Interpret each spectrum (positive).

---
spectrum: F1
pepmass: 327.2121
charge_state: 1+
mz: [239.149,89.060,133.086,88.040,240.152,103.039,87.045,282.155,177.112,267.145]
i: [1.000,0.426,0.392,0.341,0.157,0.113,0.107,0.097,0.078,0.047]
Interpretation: Likely formula C13H27NO7 ([M+NH4]+, ion C13H31N2O7+). Elutes at 83 s.
Peak formulas, by exact mass: 87.045 C4H7O2+ | 88.040 C3H6NO2+ | 89.060 C4H9O2+ | 103.039 C4H7O3+ | 239.149 C10H23O6+ (C3H8N2O lost) | 267.145 C11H23O7+ (C2H8N2 lost) | 282.155 C11H24NO7+ (C2H7N lost)

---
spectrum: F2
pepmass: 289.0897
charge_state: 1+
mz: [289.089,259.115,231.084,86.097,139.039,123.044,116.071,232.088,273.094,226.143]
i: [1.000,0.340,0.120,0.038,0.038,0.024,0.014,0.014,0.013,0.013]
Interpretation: Fragments with one fitting formula: 123.044 C7H7O2+, 86.097 C5H12N+. Elutes at 72 s.

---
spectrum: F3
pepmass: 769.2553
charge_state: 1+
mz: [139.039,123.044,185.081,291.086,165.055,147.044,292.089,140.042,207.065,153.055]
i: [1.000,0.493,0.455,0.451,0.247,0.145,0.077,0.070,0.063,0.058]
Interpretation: Best ion formula, uncertain: C35H45O19+. Elutes at 108 s.
Peak formulas, by exact mass: 123.044 C7H7O2+ | 139.039 C7H7O3+ | 147.044 C9H7O2+ | 153.055 C8H9O3+ | 165.055 C9H9O3+ | 185.081 C9H13O4+ | 207.065 C11H11O4+ | 291.086 C15H15O6+

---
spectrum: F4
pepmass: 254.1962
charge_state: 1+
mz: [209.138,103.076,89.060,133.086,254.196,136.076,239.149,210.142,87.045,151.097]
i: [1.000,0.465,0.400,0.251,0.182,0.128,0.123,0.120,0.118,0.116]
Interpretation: Likely formula C11H24O5 ([M+NH4]+, ion C11H28NO5+). Class: Organooxygen compounds. Elutes at 85 s.
Peak formulas, by exact mass: 87.045 C4H7O2+ | 89.060 C4H9O2+ | 103.076 C5H11O2+ | 151.097 C6H15O4+ | 209.138 C9H21O5+ (C2H7N lost) | 254.196 C11H28NO5+ precursor
Chance of each structure for C11H24O5 [M+NH4]+: 20% 1-[2-[2-(2-ethoxyethoxy)ethoxy]ethoxy]-2-methoxyethane, CCOCCOCCOCCOCCOC | 80% none of these

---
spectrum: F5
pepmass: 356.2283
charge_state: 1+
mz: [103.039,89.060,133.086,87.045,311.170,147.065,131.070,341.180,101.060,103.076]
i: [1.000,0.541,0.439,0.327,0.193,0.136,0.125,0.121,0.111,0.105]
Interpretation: Likely formula C15H30O8 ([M+NH4]+, ion C15H34NO8+). Elutes at 119 s.
Peak formulas, by exact mass: 87.045 C4H7O2+ | 89.060 C4H9O2+ | 101.060 C5H9O2+ | 103.039 C4H7O3+ | 103.076 C5H11O2+ | 147.065 C6H11O4+ | 311.170 C13H27O8+ (C2H7N lost)

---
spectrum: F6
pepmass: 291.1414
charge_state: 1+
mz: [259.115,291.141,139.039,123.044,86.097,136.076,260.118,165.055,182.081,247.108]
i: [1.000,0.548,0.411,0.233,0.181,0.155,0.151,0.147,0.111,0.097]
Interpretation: Neutral losses: CH4O to 259.115. Fragments with one fitting formula: 123.044 C7H7O2+, 86.097 C5H12N+. Often a marker: 86.097 (leucine or isoleucine immonium); isomers are possible. Elutes at 84 s.

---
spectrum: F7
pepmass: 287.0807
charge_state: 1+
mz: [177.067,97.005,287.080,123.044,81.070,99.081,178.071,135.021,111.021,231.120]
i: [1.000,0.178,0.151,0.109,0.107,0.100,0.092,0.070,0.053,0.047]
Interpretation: [M+H]+ of C9H20O6P2; a weak lead is CCC1(COP(C)(=O)OC)COP(C)(=O)OC1 or something close to it. Elutes at 110 s.
Peak formulas, by exact mass: 81.070 C6H9+ | 97.005 CH6O3P+ | 99.081 C6H11O+ | 111.021 C2H8O3P+ | 123.044 C7H7O2+ | 135.021 C4H8O3P+ | 177.067 C7H14O3P+ | 287.080 C9H21O6P2+ precursor
Chance of each structure for C9H20O6P2 [M+H]+: 38% CCC1(COP(C)(=O)OC)COP(C)(=O)OC1 | 6% COP1(=O)OC(C)(P(=O)(OC)OC)CC1(C)C | 56% none of these

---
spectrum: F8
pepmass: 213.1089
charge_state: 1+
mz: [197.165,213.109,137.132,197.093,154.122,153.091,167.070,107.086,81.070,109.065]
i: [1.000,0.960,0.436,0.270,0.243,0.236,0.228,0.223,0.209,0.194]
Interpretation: Not annotated. Elutes at 97 s.

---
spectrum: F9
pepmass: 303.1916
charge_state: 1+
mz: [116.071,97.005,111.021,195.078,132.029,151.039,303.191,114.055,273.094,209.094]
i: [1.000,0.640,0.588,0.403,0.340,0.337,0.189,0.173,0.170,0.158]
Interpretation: Likely formula C14H26N2O5 ([M+H]+, ion C14H27N2O5+). This scan alone may not settle the call. Elutes at 73 s.
Peak formulas, by exact mass: 114.055 C5H8NO2+ | 116.071 C5H10NO2+ | 132.029 C4H6NO4+ | 151.039 C8H7O3+ | 303.191 C14H27N2O5+ precursor
Chance of each structure for C14H26N2O5 [M+H]+: 21% 9-[[(1S)-4-amino-1-carboxybutyl]amino]-9-oxononanoic acid, NCCCC(NC(=O)CCCCCCCC(=O)O)C(=O)O | 79% none of these

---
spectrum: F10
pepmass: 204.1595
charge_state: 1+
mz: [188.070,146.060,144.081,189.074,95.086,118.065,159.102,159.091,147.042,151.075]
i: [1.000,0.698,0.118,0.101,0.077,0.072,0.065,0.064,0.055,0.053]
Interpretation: Best ion formula, uncertain: C10H22NO3+. This scan alone may not settle the call. Some main peaks are unassigned, so the spectrum may be mixed. Elutes at 74 s.

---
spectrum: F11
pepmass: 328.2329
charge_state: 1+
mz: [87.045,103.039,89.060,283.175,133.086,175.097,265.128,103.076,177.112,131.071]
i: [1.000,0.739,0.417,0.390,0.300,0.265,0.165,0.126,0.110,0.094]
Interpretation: Likely formula C14H30O7 ([M+NH4]+, ion C14H34NO7+). Class: Organooxygen compounds. Elutes at 101 s.
Peak formulas, by exact mass: 87.045 C4H7O2+ | 89.060 C4H9O2+ | 103.039 C4H7O3+ | 103.076 C5H11O2+ | 175.097 C8H15O4+ | 283.175 C12H27O7+ (C2H7N lost)
Chance of each structure for C14H30O7 [M+NH4]+: 30% CCOCCOCCOCCOCCOCCOCCO | 3% 2-[2-[2-[2-(2,2-diethoxyethoxy)ethoxy]ethoxy]ethoxy]ethanol, CCOC(COCCOCCOCCOCCO)OCC | 67% none of these

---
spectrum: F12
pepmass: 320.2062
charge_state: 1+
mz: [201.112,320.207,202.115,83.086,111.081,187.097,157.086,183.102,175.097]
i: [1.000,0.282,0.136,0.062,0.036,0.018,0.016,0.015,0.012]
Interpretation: Best ion formula, uncertain: C15H30NO6+. Another ion of the same compound would help confirm this. Elutes at 110 s.
Peak formulas, by exact mass: 83.086 C6H11+ | 201.112 C10H17O4+ | 320.207 C15H30NO6+ precursor

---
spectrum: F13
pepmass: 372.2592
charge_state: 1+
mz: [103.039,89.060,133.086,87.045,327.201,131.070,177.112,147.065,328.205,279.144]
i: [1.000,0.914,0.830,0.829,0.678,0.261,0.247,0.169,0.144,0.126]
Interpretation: Likely formula C16H34O8 ([M+NH4]+, ion C16H38NO8+). Elutes at 115 s.
Peak formulas, by exact mass: 87.045 C4H7O2+ | 89.060 C4H9O2+ | 103.039 C4H7O3+ | 147.065 C6H11O4+ | 327.201 C14H31O8+ (C2H7N lost)
Chance of each structure for C16H34O8 [M+NH4]+: 13% CCOCCOCCOCCOCCOCCOCCOCCO | 87% none of these

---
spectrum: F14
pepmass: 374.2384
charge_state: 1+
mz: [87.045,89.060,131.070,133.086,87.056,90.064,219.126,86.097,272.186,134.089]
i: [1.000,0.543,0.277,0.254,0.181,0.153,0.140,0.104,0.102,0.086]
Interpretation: Fragments with one fitting formula: 89.060 C4H9O2+, 87.056 C3H7N2O+, 87.045 C4H7O2+, 86.097 C5H12N+. Often a marker: 89.060 (polyethylene glycol unit); isomers are possible. Elutes at 119 s.

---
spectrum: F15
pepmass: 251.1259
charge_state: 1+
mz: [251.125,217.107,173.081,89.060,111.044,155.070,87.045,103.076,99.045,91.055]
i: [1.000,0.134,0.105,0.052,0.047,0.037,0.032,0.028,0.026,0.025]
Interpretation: Fragments with one fitting formula: 111.044 C6H7O2+, 103.076 C5H11O2+, 99.045 C5H7O2+, 89.060 C4H9O2+, 87.045 C4H7O2+. Often a marker: 89.060 (polyethylene glycol unit); isomers are possible. Elutes at 116 s.

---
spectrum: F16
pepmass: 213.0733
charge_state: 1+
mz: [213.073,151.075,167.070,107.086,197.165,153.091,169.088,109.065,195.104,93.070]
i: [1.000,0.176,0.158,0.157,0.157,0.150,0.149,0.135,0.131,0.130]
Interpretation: Best ion formula, uncertain: C8H14NaO5+. Another ion of the same compound would help confirm this. Elutes at 90 s.

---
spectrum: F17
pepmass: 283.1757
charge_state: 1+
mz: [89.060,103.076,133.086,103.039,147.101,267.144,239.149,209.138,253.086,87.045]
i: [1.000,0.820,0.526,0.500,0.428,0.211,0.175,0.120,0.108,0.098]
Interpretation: [M+H]+ of C12H26O7; best candidate, uncertain: Hexaethylene glycol, OCCOCCOCCOCCOCCOCCO. Elutes at 108 s.
Peak formulas, by exact mass: 87.045 C4H7O2+ | 89.060 C4H9O2+ | 103.039 C4H7O3+ | 103.076 C5H11O2+ | 147.101 C7H15O3+ | 209.138 C9H21O5+ (C3H6O2 lost) | 239.149 C10H23O6+ (C2H4O lost) | 267.144 C11H23O7+ (CH4 lost)
Chance of each structure for C12H26O7 [M+H]+: 68% Hexaethylene glycol, OCCOCCOCCOCCOCCOCCO | 32% none of these

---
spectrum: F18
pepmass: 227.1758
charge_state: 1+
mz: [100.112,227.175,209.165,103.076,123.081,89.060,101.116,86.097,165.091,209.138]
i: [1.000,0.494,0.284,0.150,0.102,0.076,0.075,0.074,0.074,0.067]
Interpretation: Best ion formula, uncertain: C12H23N2O2+. Elutes at 77 s.
Peak formulas, by exact mass: 86.097 C5H12N+ | 100.112 C6H14N+ | 103.076 C5H11O2+ | 123.081 C8H11O+ | 209.165 C12H21N2O+ (H2O lost) | 227.175 C12H23N2O2+ precursor

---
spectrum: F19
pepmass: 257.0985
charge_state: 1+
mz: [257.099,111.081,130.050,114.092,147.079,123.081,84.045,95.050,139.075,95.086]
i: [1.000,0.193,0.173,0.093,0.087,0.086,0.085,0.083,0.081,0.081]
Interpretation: Fragments with one fitting formula: 111.081 C7H11O+, 95.086 C7H11+, 95.050 C6H7O+. Elutes at 91 s.

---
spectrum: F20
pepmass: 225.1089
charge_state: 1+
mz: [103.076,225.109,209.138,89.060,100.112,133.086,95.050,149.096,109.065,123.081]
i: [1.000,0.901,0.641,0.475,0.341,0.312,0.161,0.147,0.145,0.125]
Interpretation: Fragments with one fitting formula: 103.076 C5H11O2+, 89.060 C4H9O2+. Often a marker: 89.060 (polyethylene glycol unit); isomers are possible. Elutes at 84 s.

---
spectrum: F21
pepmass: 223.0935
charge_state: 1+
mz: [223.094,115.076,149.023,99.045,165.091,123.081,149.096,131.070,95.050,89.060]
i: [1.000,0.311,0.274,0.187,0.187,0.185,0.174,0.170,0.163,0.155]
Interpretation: Best ion formula, uncertain: C10H16NaO4+. Elutes at 100 s.
Peak formulas, by exact mass: 89.060 C4H9O2+ | 95.050 C6H7O+ | 99.045 C5H7O2+ | 115.076 C6H11O2+ | 123.081 C8H11O+ | 149.096 C10H13O+ (H3NaO3 lost) | 165.091 C10H13O2+ (H3NaO2 lost) | 223.094 C10H16NaO4+ precursor

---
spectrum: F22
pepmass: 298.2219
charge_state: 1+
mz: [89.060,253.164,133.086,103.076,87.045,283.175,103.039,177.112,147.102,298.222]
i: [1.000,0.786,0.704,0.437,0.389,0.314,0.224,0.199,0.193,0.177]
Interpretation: Likely formula C13H28O6 ([M+NH4]+, ion C13H32NO6+). Elutes at 105 s.
Peak formulas, by exact mass: 87.045 C4H7O2+ | 89.060 C4H9O2+ | 103.039 C4H7O3+ | 103.076 C5H11O2+ | 147.102 C7H15O3+ | 253.164 C11H25O6+ (C2H7N lost) | 298.222 C13H32NO6+ precursor

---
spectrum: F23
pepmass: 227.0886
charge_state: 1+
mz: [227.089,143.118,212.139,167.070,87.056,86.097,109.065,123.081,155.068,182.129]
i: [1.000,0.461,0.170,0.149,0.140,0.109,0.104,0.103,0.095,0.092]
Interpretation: Fragments with one fitting formula: 87.056 C3H7N2O+. Elutes at 94 s.

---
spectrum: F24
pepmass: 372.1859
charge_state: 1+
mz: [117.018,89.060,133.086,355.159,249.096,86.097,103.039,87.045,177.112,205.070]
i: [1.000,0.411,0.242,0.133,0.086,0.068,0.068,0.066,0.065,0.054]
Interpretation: Likely formula C14H26O10 ([M+NH4]+, ion C14H30NO10+). Elutes at 81 s.
Peak formulas, by exact mass: 87.045 C4H7O2+ | 89.060 C4H9O2+ | 103.039 C4H7O3+ | 117.018 C4H5O4+ | 355.159 C14H27O10+ (NH3 lost)
Chance of each structure for C14H26O10 [M+NH4]+: 22% O=C(O)C(=O)OCCOCCOCCOCCOCCOCCO (in silico) | 78% none of these

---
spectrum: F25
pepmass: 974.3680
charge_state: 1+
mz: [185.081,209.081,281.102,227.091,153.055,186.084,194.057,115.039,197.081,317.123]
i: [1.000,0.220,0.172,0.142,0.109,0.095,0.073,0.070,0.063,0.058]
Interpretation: Best ion formula, uncertain: C40H64NO26+. Elutes at 112 s.
Peak formulas, by exact mass: 115.039 C5H7O3+ | 153.055 C8H9O3+ | 185.081 C9H13O4+ | 197.081 C10H13O4+ | 209.081 C11H13O4+ | 227.091 C11H15O5+ | 281.102 C14H17O6+ | 317.123 C14H21O8+

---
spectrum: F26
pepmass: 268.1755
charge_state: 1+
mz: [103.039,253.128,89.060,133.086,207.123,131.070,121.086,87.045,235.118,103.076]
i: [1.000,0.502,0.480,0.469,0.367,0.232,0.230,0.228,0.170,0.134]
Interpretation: Likely formula C11H22O6 ([M+NH4]+, ion C11H26NO6+). Elutes at 72 s.
Peak formulas, by exact mass: 87.045 C4H7O2+ | 89.060 C4H9O2+ | 103.039 C4H7O3+ | 103.076 C5H11O2+ | 121.086 C5H13O3+ | 207.123 C9H19O5+ (C2H7NO lost)

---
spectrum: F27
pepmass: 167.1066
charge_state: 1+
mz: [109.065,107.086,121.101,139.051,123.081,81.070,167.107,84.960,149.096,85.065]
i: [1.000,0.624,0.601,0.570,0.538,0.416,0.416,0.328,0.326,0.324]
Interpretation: Likely formula C10H14O2 ([M+H]+, ion C10H15O2+). Elutes at 86 s.
Peak formulas, by exact mass: 81.070 C6H9+ (C4H6O2 lost) | 85.065 C5H9O+ (C5H6O lost) | 107.086 C8H11+ (C2H4O2 lost) | 109.065 C7H9O+ (C3H6O lost) | 121.101 C9H13+ (CH2O2 lost) | 123.081 C8H11O+ (C2H4O lost) | 149.096 C10H13O+ (H2O lost) | 167.107 C10H15O2+ precursor

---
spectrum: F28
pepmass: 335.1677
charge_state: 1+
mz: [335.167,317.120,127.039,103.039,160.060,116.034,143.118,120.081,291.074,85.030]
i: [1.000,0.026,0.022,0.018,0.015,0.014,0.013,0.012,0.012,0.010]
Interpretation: Fragments with one fitting formula: 127.039 C6H7O3+, 120.081 C8H10N+, 116.034 C4H6NO3+, 103.039 C4H7O3+. Often a marker: 120.081 (phenylalanine immonium); isomers are possible. Elutes at 72 s.

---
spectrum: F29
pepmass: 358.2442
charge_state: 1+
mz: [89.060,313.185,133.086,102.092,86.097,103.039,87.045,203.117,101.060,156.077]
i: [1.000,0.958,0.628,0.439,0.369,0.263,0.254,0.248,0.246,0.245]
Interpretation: Best ion formula, uncertain: C15H36NO8+. This scan alone may not settle the call. Elutes at 85 s.
Peak formulas, by exact mass: 87.045 C4H7O2+ | 89.060 C4H9O2+ | 101.060 C5H9O2+ | 103.039 C4H7O3+ | 313.185 C13H29O8+ (C2H7N lost)

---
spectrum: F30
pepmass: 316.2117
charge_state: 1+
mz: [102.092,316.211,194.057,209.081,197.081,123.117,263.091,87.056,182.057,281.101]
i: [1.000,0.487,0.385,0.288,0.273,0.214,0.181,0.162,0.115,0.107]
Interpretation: Best ion formula, uncertain: C16H30NO5+. This scan alone may not settle the call. Elutes at 110 s.

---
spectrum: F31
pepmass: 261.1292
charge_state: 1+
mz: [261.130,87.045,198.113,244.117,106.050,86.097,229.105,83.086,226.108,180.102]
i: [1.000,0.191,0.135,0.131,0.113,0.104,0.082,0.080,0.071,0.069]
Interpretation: Neutral losses: CH4O to 229.105. Fragments with one fitting formula: 87.045 C4H7O2+, 86.097 C5H12N+, 83.086 C6H11+. Often a marker: 86.097 (leucine or isoleucine immonium); isomers are possible. Elutes at 89 s.

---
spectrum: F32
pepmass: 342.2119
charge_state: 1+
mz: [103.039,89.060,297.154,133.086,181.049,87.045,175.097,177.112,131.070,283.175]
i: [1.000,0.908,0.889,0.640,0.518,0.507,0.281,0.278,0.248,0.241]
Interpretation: [M+NH4]+ of C14H28O8; a weak lead is CCOC(=O)COCCOCCOCCOCCOCCO or something close to it. Elutes at 92 s.
Peak formulas, by exact mass: 87.045 C4H7O2+ | 89.060 C4H9O2+ | 103.039 C4H7O3+ | 175.097 C8H15O4+ | 181.049 C9H9O4+ | 283.175 C12H27O7+ (C2H5NO lost) | 297.154 C12H25O8+ (C2H7N lost)
Chance of each structure for C14H28O8 [M+NH4]+: 42% CCOC(=O)COCCOCCOCCOCCOCCO | 58% none of these

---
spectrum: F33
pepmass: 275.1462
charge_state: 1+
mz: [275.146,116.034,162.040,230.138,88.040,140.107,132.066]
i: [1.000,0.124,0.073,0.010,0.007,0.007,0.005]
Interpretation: The ion is C11H24NaO6+. Another ion of the same compound would help confirm this. Elutes at 107 s.

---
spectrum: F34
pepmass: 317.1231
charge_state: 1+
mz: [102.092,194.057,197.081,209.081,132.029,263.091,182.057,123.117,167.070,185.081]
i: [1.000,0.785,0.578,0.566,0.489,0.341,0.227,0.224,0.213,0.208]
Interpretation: Likely formula C14H20O8 ([M+H]+, ion C14H21O8+). Elutes at 113 s.
Peak formulas, by exact mass: 123.117 C9H15+ | 167.070 C9H11O3+ | 182.057 C9H10O4+• | 185.081 C9H13O4+ | 194.057 C10H10O4+• | 197.081 C10H13O4+ | 209.081 C11H13O4+ | 263.091 C14H15O5+ (3 H2O lost)

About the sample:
Listed for the study as a whole: Homo sapiens, environmental samples
Acquired on: Orbitrap (Q-Exactive)
Study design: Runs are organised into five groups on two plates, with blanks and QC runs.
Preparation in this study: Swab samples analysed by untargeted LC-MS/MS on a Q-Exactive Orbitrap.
Sample metadata: material: swab
Repository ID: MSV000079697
